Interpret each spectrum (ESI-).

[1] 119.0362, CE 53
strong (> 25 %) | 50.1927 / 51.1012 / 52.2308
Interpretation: Best ion formula, uncertain: C5H3N4-. Another ion of the same compound would help confirm this. Much of the strong signal is not assigned to this ion. The spectrum may be mixed. Retention time: 13.7 min.

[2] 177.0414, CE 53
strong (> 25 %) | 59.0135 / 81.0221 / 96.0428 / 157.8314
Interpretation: Best ion formula, uncertain: C7H5N4O2-. Retention time: 14.1 min.

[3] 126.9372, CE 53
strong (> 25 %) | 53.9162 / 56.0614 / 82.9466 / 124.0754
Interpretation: Likely inorganic or metal-containing ion. This scan alone may not settle the call. Retention time: 14.3 min.

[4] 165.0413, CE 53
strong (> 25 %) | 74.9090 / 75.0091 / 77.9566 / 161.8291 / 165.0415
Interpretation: Best ion formula, uncertain: C6H5N4O2-. Much of the strong signal is not assigned to this ion. Retention time: 14.1 min.

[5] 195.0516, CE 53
weak (≤ 25 %) | 51.6903 / 56.3441 / 61.4555 / 87.8073
strong (> 25 %) | 59.0137 [C2H3O2- loss of C5H4N4O] / 75.0090 [C2H3O3- loss of C5H4N4] / 195.0523 [precursor]
Interpretation: Best ion formula, uncertain: C7H7N4O3-. This scan alone may not settle the call. Retention time: 14.0 min.

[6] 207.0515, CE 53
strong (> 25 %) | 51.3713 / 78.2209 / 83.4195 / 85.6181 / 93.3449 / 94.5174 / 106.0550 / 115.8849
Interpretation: Best ion formula, uncertain: C7H11O7-. This scan alone may not settle the call. Much of the strong signal is not assigned to this ion. Retention time: 13.7 min.

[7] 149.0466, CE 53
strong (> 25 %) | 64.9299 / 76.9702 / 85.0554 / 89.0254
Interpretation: Best ion formula, uncertain: C6H5N4O-. Much of the strong signal is not assigned to this ion. Retention time: 13.6 min.

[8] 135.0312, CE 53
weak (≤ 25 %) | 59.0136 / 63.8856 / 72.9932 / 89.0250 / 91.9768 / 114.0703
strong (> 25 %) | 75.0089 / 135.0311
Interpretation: Best ion formula, uncertain: C5H3N4O-. This scan alone may not settle the call. Retention time: 13.7 min.

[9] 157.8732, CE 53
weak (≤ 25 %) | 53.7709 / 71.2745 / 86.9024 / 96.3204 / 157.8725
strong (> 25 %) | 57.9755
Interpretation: Likely inorganic or metal-containing ion. This scan alone may not settle the call. Retention time: 14.0 min.

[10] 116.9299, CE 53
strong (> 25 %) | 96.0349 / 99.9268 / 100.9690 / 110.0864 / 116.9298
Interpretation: Likely inorganic or metal-containing ion. This scan alone may not settle the call. The spectrum may be mixed. Retention time: 13.9 min.

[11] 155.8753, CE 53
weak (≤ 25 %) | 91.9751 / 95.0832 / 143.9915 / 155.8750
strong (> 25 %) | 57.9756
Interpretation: Likely inorganic or metal-containing ion. Retention time: 14.2 min.

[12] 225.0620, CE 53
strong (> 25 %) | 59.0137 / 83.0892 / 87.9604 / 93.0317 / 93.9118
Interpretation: Best ion formula, uncertain: C8H9N4O4-. Another ion of the same compound would help confirm this. Much of the strong signal is not assigned to this ion. Retention time: 14.2 min.

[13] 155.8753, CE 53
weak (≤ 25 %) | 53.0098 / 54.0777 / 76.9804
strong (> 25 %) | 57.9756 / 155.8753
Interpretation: Likely inorganic or metal-containing ion. Retention time: 13.7 min.

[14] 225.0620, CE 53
strong (> 25 %) | 55.7656 / 59.0136 [C2H3O2- loss of C6H6N4O2] / 76.7326 / 79.4672 / 89.0249 [C3H5O3- loss of C5H4N4O] / 91.9751
Interpretation: Best ion formula, uncertain: C8H9N4O4-. Another ion of the same compound would help confirm this. Retention time: 13.8 min.

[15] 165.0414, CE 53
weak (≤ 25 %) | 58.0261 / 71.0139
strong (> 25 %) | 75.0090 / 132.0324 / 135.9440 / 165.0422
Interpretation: No annotation. Retention time: 13.7 min.

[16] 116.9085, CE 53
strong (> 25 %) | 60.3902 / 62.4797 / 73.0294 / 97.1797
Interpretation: Likely inorganic or metal-containing ion. This scan alone may not settle the call. The spectrum may be mixed. Retention time: 14.1 min.

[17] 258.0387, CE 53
weak (≤ 25 %) | 130.9043 / 167.0821 / 171.0074 [C3H8O6P- loss of C3H5NO2] / 172.8645
strong (> 25 %) | 78.9595 [O3P- loss of C6H13NO5]
Interpretation: Best ion formula, uncertain: C6H13NO8P-. Retention time: 13.7 min.
Candidates for C6H14NO8P [M-H]-, with the chance of each: 0.30 Glucosamine-1P, NC1C(OP(=O)(O)O)OC(CO)C(O)C1O; 0.03 glycero-3-phosphoserine, NC(COP(=O)(O)OCC(O)CO)C(=O)O; 0.67 something else

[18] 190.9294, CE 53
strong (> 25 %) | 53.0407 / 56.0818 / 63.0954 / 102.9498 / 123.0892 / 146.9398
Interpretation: Likely inorganic or metal-containing ion. This scan alone may not settle the call. Retention time: 13.9 min.

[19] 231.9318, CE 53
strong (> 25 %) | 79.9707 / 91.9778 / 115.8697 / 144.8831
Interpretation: Likely inorganic or metal-containing ion. Retention time: 13.6 min.

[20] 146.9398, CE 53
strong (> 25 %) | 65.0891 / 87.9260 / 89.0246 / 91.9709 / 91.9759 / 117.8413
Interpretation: Likely inorganic or metal-containing ion. Retention time: 13.9 min.

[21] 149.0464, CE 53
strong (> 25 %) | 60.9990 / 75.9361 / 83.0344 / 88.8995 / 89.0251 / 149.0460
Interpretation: Best ion formula, uncertain: C6H5N4O-. Much of the strong signal is not assigned to this ion. Retention time: 14.0 min.

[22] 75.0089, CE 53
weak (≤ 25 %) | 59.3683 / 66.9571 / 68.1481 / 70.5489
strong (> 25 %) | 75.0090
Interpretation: The ion is C2H3O3-. This scan alone may not settle the call. Retention time: 14.2 min.

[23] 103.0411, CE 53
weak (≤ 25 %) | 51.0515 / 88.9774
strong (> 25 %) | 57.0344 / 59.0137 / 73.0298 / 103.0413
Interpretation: No annotation. Retention time: 14.2 min.

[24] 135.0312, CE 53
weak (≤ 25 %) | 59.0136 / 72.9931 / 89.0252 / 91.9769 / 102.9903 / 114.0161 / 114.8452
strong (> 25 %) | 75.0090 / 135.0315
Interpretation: Precursor loses CH2O2 to 89.0252. Retention time: 14.1 min.

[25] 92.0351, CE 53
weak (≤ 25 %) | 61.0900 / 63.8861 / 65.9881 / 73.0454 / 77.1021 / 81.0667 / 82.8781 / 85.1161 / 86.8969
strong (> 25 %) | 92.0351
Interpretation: The ion is C2H6NO3-. This scan alone may not settle the call. Retention time: 13.8 min.

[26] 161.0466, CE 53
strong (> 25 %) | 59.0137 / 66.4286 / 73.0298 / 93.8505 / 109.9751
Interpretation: Best ion formula, uncertain: C7H5N4O-. Much of the strong signal is not assigned to this ion. Retention time: 13.7 min.

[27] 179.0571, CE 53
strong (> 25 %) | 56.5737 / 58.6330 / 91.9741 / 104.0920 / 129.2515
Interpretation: Best ion formula, uncertain: C7H7N4O2-. This scan alone may not settle the call. Much of the strong signal is not assigned to this ion. Retention time: 14.1 min.

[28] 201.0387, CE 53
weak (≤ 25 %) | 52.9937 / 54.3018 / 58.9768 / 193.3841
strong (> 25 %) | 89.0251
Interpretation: Best ion formula, uncertain: C7H6N4NaO2-. Another ion of the same compound would help confirm this. Retention time: 13.6 min.

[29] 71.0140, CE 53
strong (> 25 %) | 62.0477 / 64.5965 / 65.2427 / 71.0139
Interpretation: Best ion formula, uncertain: C3H3O2-. Another ion of the same compound would help confirm this. Much of the strong signal is not assigned to this ion. Retention time: 13.6 min.

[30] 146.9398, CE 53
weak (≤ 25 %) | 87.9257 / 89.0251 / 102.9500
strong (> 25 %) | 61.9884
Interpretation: Likely inorganic or metal-containing ion. This scan alone may not settle the call. The spectrum may be mixed. Retention time: 14.3 min.

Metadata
Source: Rattus norvegicus
Acquired on: Thermo Q Exactive Orbitrap
Sample: material: serum; time: 3 weeks treatment; health: control (group housed); dose: 15 mg/kg/day; treatment: fluoxetine; group: Control
Project: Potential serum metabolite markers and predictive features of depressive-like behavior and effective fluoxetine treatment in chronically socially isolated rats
